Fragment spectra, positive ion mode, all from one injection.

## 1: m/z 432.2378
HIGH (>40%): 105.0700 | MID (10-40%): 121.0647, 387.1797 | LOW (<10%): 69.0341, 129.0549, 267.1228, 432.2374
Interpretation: Neutral losses: C2H7N to 387.1797. Tentative composition C24H34NO6+. Elutes at 206 s.

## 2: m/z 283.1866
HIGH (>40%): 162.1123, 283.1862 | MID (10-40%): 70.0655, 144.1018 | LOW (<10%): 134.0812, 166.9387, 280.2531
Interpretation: [M+H]+ of C11H26N2O6, probably Bis-tris propane, OCC(CO)(CO)NCCCNC(CO)(CO)CO. Likely class: Organonitrogen compounds. Elutes at 208 s.
Possible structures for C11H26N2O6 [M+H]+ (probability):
- Bis-tris propane, OCC(CO)(CO)NCCCNC(CO)(CO)CO 0.72
- something else 0.28

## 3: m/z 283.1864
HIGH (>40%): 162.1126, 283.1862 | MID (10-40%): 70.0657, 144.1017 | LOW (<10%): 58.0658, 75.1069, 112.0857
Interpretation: [M+H]+ of C11H26N2O6, probably Bis-tris propane, OCC(CO)(CO)NCCCNC(CO)(CO)CO. Likely class: Organonitrogen compounds. Elutes at 210 s.
Possible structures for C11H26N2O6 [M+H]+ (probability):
- Bis-tris propane, OCC(CO)(CO)NCCCNC(CO)(CO)CO 0.73
- something else 0.27

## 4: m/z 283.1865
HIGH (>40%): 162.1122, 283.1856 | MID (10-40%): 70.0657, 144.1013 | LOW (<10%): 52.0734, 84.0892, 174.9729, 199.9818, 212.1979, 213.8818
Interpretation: Peaks explained: 162.1122 C7H16NO3+, 144.1013 C7H14NO2+, 70.0657 C4H8N+. [M+H]+ of C11H26N2O6, probably Bis-tris propane, OCC(CO)(CO)NCCCNC(CO)(CO)CO. Likely class: Organonitrogen compounds. Elutes at 213 s.
Possible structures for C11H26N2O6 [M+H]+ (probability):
- Bis-tris propane, OCC(CO)(CO)NCCCNC(CO)(CO)CO 0.72
- something else 0.28

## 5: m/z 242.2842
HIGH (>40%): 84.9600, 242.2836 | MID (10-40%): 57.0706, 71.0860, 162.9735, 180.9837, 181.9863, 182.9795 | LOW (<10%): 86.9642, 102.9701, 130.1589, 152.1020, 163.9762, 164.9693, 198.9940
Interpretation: Ion formula C16H36N+; adduct and structure open. Elutes at 214 s.

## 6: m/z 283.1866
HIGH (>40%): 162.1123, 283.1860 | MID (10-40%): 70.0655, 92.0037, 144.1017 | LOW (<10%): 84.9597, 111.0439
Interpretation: [M+H]+ of C11H26N2O6, probably Bis-tris propane, OCC(CO)(CO)NCCCNC(CO)(CO)CO. Likely class: Organonitrogen compounds. Elutes at 215 s.
Possible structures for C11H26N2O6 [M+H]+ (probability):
- Bis-tris propane, OCC(CO)(CO)NCCCNC(CO)(CO)CO 0.72
- something else 0.28

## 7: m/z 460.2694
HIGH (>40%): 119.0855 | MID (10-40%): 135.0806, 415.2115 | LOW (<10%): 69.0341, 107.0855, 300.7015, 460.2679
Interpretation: Neutral losses: C2H7N to 415.2115. Small ions: 119.0855 C9H11+, 107.0855 C8H11+. Ranked ion formulas (unconfirmed): C26H38NO6+ (score 0.39, explains 76%). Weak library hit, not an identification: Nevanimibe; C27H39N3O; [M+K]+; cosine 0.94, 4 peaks. Elutes at 215 s.

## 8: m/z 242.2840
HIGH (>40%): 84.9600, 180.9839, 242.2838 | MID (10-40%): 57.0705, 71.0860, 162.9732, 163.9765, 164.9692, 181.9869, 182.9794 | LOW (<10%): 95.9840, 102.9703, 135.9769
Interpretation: Ion formula C16H36N+; adduct and structure open. Much of the strong signal is not assigned to this ion. Elutes at 216 s.

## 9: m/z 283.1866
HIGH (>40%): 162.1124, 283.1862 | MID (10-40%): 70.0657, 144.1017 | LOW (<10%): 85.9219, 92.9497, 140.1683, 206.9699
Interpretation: [M+H]+ of C11H26N2O6, probably Bis-tris propane, OCC(CO)(CO)NCCCNC(CO)(CO)CO. Likely class: Organonitrogen compounds. Elutes at 218 s.
Possible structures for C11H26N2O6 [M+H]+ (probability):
- Bis-tris propane, OCC(CO)(CO)NCCCNC(CO)(CO)CO 0.72
- something else 0.28

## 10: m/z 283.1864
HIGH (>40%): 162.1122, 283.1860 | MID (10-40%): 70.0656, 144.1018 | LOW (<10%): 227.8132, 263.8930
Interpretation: [M+H]+ of C11H26N2O6, probably Bis-tris propane, OCC(CO)(CO)NCCCNC(CO)(CO)CO. Likely class: Organonitrogen compounds. Elutes at 220 s.
Possible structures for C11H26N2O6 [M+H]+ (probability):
- Bis-tris propane, OCC(CO)(CO)NCCCNC(CO)(CO)CO 0.73
- something else 0.27

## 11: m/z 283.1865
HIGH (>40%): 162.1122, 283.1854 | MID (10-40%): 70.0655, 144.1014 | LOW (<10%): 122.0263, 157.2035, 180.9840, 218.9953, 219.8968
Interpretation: [M+H]+ of C11H26N2O6, probably Bis-tris propane, OCC(CO)(CO)NCCCNC(CO)(CO)CO. Likely class: Organonitrogen compounds. Elutes at 223 s.
Possible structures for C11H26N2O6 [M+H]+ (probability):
- Bis-tris propane, OCC(CO)(CO)NCCCNC(CO)(CO)CO 0.72
- something else 0.28

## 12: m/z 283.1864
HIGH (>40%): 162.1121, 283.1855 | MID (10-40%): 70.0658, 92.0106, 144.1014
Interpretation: Assigned ions: 162.1121 C7H16NO3+, 144.1014 C7H14NO2+, 70.0658 C4H8N+. [M+H]+ of C11H26N2O6, probably Bis-tris propane, OCC(CO)(CO)NCCCNC(CO)(CO)CO. Likely class: Organonitrogen compounds. Elutes at 225 s.
Possible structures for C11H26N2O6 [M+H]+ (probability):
- Bis-tris propane, OCC(CO)(CO)NCCCNC(CO)(CO)CO 0.73
- something else 0.27

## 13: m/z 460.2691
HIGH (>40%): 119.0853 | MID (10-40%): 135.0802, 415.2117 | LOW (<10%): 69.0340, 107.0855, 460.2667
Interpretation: Neutral losses: C2H7N to 415.2117. Ranked ion formulas (unconfirmed): C26H38NO6+ (score 0.52, explains 96%). If C26H38NO6+: assigned ions: 415.2117 C24H31O6+, 135.0802 C9H11O+, 119.0853 C9H11+, 107.0855 C8H11+. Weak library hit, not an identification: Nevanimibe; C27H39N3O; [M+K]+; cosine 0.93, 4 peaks. Elutes at 227 s.

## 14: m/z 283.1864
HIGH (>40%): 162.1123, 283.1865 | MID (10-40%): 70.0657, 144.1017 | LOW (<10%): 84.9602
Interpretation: Tentatively Bis-tris propane, OCC(CO)(CO)NCCCNC(CO)(CO)CO or a related isomer (C11H26N2O6, [M+H]+). Elutes at 227 s.
Possible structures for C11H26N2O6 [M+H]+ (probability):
- Bis-tris propane, OCC(CO)(CO)NCCCNC(CO)(CO)CO 0.29
- OCC(CO)N(CO)CCCN(CO)C(CO)CO 0.09
- something else 0.62

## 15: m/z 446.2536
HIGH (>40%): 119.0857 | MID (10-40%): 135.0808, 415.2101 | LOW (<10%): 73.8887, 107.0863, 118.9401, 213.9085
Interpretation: Neutral losses: CH5N to 415.2101. Assigned ions: 415.2101 C24H31O6+, 135.0808 C9H11O+, 119.0857 C9H11+. C25H36NO6+; most likely C25H32O6 as [M+NH4]+. No structure assigned. Elutes at 231 s.
Possible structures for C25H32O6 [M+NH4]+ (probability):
- Cc1ccc(C2OC(C(O)CO)C3OC(c4ccc(C)c(C)c4)OC(C)C3O2)cc1C 0.13
- Cc1ccc(C2OC3COC(c4ccc(C(C)C)cc4)OC3C(C(O)CO)O2)cc1C 0.09
- Cc1ccc(C2OCC3OC(c4ccc(C(C)C)cc4)OC(C(O)CO)C3O2)cc1C 0.05
- something else 0.73

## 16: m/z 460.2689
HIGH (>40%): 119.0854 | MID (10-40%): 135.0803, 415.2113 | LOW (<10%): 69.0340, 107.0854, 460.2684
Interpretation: Neutral losses: C2H7N to 415.2113. Ranked ion formulas (unconfirmed): C26H38NO6+ (score 0.59, explains 100%). If C26H38NO6+: fragment formulas: 415.2113 C24H31O6+, 135.0803 C9H11O+, 119.0854 C9H11+, 107.0854 C8H11+. Elutes at 232 s.

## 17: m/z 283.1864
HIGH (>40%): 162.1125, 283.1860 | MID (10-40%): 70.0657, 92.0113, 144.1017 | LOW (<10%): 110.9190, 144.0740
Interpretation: [M+H]+ of C11H26N2O6, probably Bis-tris propane, OCC(CO)(CO)NCCCNC(CO)(CO)CO. Likely class: Organonitrogen compounds. Elutes at 233 s.
Possible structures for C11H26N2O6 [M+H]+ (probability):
- Bis-tris propane, OCC(CO)(CO)NCCCNC(CO)(CO)CO 0.72
- something else 0.28

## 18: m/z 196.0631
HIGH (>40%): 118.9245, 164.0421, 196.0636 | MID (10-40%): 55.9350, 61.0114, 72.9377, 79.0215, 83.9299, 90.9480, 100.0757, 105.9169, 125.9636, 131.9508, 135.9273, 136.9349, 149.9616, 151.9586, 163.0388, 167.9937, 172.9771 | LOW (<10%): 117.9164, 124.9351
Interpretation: Tentative composition C6H14NO4S+. This spectrum alone may not be enough to confirm it. Much of the strong signal is not assigned to this ion. Elutes at 234 s.

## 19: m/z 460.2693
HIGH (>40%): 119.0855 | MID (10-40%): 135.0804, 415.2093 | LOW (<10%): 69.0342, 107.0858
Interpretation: Neutral losses: C2H7N to 415.2093. Small ions: 119.0855 C9H11+, 107.0858 C8H11+, 69.0342 C4H5O+. Ranked ion formulas (unconfirmed): C26H38NO6+ (score 0.48, explains 75%). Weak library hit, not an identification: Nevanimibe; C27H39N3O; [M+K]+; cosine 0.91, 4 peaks. Elutes at 235 s.

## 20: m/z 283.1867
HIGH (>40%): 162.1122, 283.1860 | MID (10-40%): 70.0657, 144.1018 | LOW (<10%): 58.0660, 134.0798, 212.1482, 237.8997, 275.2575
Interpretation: Main product ions: 162.1122 C7H16NO3+, 70.0657 C4H8N+. [M+H]+ of C11H26N2O6, probably Bis-tris propane, OCC(CO)(CO)NCCCNC(CO)(CO)CO. Likely class: Organonitrogen compounds. Elutes at 235 s.
Possible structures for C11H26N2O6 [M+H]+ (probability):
- Bis-tris propane, OCC(CO)(CO)NCCCNC(CO)(CO)CO 0.72
- something else 0.28

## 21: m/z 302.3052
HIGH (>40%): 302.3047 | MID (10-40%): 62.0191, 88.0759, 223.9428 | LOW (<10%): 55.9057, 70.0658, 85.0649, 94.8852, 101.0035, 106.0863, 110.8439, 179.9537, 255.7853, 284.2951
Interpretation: Neutral losses: H2O to 284.2951. Tentative composition C18H40NO2+. This scan alone may not settle the call. Elutes at 236 s.

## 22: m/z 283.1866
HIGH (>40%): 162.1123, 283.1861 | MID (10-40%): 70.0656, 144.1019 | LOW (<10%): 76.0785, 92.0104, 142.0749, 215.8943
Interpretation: [M+H]+ of C11H26N2O6, probably Bis-tris propane, OCC(CO)(CO)NCCCNC(CO)(CO)CO. Likely class: Organonitrogen compounds. Elutes at 238 s.
Possible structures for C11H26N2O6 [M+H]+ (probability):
- Bis-tris propane, OCC(CO)(CO)NCCCNC(CO)(CO)CO 0.72
- something else 0.28

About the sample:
MS platform: LTQ Orbitrap
Preparation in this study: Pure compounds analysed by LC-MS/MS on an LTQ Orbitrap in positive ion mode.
Run type: standard
Material: pure plant-isolated natural compound
Method: LTQ Orbitrap, positive mode
Study: MSMS-Chooser-[PF078-Stds-01]
MassIVE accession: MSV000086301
